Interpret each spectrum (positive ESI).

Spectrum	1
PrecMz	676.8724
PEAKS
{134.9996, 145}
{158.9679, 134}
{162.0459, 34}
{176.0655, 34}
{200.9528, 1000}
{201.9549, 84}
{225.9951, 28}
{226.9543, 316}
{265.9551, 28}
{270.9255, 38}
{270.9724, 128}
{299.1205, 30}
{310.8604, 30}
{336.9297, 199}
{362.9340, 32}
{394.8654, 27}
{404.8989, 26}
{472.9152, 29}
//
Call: Reads as inorganic or metal-containing ion. Retention time: 628 s.

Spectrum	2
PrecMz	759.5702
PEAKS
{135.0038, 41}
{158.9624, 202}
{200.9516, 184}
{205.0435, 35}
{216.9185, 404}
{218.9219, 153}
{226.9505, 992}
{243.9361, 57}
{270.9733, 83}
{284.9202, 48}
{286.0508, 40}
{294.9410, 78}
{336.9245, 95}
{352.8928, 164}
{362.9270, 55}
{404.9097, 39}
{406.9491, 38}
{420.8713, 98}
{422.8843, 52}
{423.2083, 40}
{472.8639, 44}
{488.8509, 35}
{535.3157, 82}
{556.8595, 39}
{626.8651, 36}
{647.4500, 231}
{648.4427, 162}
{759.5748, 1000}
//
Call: The ion is C42H81NO8P+. The selected precursor is its M+1 isotope peak. Retention time: 630 s.

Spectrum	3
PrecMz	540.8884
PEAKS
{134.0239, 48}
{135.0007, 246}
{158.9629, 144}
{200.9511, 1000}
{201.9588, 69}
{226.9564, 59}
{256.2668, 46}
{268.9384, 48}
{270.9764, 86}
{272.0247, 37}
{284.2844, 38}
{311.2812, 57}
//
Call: Reads as inorganic or metal-containing ion. Retention time: 633 s.

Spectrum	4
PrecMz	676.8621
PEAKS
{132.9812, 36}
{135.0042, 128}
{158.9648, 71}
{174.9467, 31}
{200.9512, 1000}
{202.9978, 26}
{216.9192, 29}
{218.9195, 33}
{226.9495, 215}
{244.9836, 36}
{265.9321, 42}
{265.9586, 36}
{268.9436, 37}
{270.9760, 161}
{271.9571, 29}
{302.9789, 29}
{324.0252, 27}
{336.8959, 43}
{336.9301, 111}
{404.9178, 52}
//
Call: Reads as inorganic or metal-containing ion. Retention time: 634 s.

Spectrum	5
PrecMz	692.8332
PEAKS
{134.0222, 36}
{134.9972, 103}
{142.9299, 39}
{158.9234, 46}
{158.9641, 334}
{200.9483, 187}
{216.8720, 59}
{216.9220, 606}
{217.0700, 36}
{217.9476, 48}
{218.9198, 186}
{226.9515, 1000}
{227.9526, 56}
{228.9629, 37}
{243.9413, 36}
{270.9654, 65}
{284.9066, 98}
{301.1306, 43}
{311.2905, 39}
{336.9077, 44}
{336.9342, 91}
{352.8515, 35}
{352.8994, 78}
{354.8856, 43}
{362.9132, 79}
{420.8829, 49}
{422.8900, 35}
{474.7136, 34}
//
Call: Reads as inorganic or metal-containing ion. Retention time: 635 s.

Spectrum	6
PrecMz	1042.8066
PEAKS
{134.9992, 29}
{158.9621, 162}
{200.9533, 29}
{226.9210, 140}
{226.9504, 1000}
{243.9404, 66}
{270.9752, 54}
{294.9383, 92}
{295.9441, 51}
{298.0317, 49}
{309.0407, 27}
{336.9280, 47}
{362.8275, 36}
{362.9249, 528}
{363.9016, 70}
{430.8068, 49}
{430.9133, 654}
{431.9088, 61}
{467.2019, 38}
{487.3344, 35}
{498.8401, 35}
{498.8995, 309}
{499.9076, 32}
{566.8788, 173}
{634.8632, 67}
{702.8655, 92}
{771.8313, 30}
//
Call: Likely salt cluster ion: C15H13O28F3Na15+. Retention time: 636 s.

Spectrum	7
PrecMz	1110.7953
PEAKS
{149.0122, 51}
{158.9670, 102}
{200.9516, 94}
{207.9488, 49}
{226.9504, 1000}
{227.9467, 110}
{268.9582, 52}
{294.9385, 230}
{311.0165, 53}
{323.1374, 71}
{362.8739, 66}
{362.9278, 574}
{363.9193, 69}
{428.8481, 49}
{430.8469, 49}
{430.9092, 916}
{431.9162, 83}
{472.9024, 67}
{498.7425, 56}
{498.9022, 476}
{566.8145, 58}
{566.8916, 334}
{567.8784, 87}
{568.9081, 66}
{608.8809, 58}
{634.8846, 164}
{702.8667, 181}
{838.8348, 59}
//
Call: Likely salt cluster ion: C16H12O28F6Na15+. Retention time: 638 s.

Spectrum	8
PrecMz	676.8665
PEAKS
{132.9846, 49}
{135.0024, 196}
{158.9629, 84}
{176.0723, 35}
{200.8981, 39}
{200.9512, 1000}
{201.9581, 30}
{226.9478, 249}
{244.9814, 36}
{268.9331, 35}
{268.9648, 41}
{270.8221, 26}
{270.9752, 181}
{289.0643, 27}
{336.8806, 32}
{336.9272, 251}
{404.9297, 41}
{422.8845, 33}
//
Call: Reads as inorganic or metal-containing ion. Retention time: 641 s.

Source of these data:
Source given for the study: animalia
Acquired on: maXis
Preparation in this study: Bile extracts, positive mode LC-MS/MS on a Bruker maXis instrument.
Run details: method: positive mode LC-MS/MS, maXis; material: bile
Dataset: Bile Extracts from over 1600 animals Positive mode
Keywords: Bile Acids, Animals, Bile Salts
Accession: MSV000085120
